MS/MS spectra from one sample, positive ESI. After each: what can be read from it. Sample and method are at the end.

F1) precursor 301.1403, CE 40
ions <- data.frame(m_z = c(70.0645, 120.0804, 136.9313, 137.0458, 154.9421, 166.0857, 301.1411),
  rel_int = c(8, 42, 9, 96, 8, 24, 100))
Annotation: By mass alone: 137.0458 C5H5N4O+, 120.0804 C8H10N+. Eluted at 1.7 min.

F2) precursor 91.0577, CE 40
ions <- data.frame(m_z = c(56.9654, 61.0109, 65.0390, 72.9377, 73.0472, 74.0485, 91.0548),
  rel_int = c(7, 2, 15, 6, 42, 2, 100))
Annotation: Likely siloxane background ion. Estimated probability 0.95. The spectrum may be mixed. Eluted at 1.7 min.

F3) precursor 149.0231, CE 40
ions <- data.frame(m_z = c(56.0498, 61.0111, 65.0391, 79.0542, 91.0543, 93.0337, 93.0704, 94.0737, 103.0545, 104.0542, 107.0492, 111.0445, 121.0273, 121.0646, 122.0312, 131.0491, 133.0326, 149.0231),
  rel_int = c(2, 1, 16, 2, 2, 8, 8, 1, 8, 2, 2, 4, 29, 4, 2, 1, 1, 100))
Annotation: The ion is C8H5O3+. May be an in-source fragment. Eluted at 1.7 min.

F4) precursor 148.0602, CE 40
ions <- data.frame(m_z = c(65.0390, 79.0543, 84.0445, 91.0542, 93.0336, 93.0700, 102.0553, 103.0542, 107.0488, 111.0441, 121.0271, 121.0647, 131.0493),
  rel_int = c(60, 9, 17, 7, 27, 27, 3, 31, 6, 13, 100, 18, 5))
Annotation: The ion is C5H10NO4+. Much of the strong signal is not assigned to this ion. Eluted at 1.7 min.

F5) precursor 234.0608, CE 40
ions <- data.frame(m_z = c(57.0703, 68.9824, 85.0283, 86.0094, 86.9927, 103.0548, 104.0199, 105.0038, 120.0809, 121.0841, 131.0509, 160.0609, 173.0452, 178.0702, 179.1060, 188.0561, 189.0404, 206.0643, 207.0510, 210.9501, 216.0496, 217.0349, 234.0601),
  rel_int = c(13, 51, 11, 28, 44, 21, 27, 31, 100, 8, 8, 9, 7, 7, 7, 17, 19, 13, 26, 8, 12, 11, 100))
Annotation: Neutral losses: NH3 to 217.0349, HCN to 207.0510, CH3NO to 189.0404, CH2O2 to 188.0561. By mass alone: 160.0609 C6H10NO4+, 103.0548 C8H7+, 85.0283 C4H5O2+. Eluted at 1.7 min.

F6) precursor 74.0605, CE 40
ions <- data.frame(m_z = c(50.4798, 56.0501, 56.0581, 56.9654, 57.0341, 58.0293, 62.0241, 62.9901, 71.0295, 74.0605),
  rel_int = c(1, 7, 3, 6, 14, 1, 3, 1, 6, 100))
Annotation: Likely formula C3H7NO ([M+H]+, ion C3H8NO+). Estimated probability 0.75. Eluted at 1.7 min.
Chance of each structure for C3H7NO [M+H]+: Propanamide, CCC(N)=O 0.32; Aminoacetone, CC(=O)CN 0.12; N-Methylacetamide, CNC(C)=O 0.09; Acetone oxime, CC(C)=NO 0.06; 3-Aminopropanal, NCCC=O 0.04; not listed 0.37
Peaks: m/z 56.0501 C3H6N+; m/z 57.0341 C3H5O+; m/z 58.0293 C2H4NO+; m/z 74.0605 precursor

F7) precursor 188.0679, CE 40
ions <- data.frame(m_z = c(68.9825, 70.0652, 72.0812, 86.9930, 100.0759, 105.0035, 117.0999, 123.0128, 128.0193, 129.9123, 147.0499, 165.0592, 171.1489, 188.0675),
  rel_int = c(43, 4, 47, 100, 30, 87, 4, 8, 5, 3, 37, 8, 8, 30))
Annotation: The ion is C9H11NNaO2+. This ion alone may not settle the call. Much of the strong signal is not assigned to this ion. Eluted at 1.8 min.

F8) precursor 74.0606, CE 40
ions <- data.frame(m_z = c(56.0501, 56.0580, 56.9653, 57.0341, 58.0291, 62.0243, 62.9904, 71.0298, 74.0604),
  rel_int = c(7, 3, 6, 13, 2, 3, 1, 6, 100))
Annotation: Likely formula C3H7NO ([M+H]+, ion C3H8NO+). Estimated probability 0.75. The spectrum may be mixed. Eluted at 1.8 min.
Chance of each structure for C3H7NO [M+H]+: Propanamide, CCC(N)=O 0.32; Aminoacetone, CC(=O)CN 0.12; N-Methylacetamide, CNC(C)=O 0.09; Acetone oxime, CC(C)=NO 0.06; 3-Aminopropanal, NCCC=O 0.04; not listed 0.37
Peaks: m/z 56.0501 C3H6N+; m/z 57.0341 C3H5O+; m/z 58.0291 C2H4NO+; m/z 74.0604 precursor

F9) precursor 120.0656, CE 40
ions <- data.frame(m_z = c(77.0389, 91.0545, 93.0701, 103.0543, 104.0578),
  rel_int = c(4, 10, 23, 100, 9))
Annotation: Ion formula probably C4H10NO3+. This spectrum alone may not be enough to confirm it. The spectrum may be mixed. Eluted at 1.8 min.

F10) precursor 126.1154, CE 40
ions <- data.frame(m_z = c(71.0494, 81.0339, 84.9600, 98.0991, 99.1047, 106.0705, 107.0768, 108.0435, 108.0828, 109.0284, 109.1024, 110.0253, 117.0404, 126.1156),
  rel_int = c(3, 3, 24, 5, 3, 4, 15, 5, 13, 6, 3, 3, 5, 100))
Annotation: Neutral losses: HCN to 99.1047. Eluted at 1.8 min.

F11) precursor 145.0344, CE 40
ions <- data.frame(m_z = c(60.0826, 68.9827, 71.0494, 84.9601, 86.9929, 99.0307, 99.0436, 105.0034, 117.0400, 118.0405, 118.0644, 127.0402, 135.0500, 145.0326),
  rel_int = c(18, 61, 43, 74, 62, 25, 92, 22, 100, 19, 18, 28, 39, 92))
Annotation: Neutral losses: CO to 117.0400. The spectrum may be mixed. Eluted at 1.9 min.

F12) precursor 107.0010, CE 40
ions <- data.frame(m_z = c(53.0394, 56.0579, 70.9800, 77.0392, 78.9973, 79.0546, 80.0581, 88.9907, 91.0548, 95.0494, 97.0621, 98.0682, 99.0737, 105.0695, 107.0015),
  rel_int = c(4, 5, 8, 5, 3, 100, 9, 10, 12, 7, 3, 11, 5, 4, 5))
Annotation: Unassigned. The spectrum may be mixed. Eluted at 1.9 min.

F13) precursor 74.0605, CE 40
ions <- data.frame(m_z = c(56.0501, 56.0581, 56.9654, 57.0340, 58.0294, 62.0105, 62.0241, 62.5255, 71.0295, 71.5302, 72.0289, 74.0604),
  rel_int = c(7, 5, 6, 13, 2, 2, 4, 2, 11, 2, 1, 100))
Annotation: Likely formula C3H7NO ([M+H]+, ion C3H8NO+). Eluted at 1.9 min.

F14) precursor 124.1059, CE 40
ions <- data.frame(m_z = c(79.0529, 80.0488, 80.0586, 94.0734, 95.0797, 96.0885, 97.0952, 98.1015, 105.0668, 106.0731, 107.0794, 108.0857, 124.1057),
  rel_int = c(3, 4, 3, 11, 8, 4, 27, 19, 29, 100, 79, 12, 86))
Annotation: Neutral losses: NH3 to 107.0794, HCN to 97.0952. Eluted at 1.9 min.

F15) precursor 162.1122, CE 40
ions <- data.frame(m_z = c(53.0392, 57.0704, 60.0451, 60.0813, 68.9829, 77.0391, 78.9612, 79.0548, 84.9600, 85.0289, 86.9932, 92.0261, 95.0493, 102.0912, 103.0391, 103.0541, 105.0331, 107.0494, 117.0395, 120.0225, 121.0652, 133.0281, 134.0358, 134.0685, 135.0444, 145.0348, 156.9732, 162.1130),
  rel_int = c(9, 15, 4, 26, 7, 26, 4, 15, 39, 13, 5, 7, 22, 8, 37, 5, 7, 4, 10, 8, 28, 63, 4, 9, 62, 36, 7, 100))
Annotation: The ion is C7H16NO3+. Eluted at 1.9 min.

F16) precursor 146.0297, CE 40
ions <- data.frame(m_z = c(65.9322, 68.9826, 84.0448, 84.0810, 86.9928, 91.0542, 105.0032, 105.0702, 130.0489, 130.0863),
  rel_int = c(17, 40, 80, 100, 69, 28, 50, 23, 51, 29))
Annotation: No annotation. Eluted at 1.9 min.

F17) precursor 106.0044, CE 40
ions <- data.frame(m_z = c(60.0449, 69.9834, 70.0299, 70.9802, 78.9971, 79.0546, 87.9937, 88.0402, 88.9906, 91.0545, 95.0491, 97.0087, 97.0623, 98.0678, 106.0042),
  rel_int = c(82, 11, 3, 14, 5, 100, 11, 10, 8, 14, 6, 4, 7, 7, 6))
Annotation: Not annotated. The spectrum may be mixed. Eluted at 1.9 min.

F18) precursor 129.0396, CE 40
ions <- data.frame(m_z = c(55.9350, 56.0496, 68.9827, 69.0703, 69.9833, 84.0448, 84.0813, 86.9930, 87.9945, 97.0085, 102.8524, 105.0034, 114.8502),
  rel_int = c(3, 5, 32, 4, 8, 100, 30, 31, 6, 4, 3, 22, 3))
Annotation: Likely magnesium adduct ion: MgC4H9O3+. Estimated probability 0.75. The spectrum may be mixed. Eluted at 1.9 min.

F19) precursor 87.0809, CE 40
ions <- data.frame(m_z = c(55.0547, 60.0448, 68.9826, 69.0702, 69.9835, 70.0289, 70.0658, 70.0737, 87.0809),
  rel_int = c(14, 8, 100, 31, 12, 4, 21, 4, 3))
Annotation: Neutral losses: H2O to 69.0702. By mass alone: 69.0702 C5H9+, 55.0547 C4H7+. The spectrum may be mixed. Eluted at 1.9 min.

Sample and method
Organism or sample type: Homo sapiens
Instrument: Thermo Q Exactive HF-X Orbitrap
Study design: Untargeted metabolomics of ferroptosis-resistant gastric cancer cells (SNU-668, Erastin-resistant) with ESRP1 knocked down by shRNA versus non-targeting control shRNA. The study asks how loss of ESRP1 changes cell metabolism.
This injection: material: gastric cancer cells; method: positive ion mode; strain: SNU-668 Erastin-resistant; genotype: non-targeting control shRNA; treatment: Control
Study: Metabolomic Profiling of Gastric Cancer Post-ESRP1 Gene Knockout
Accession: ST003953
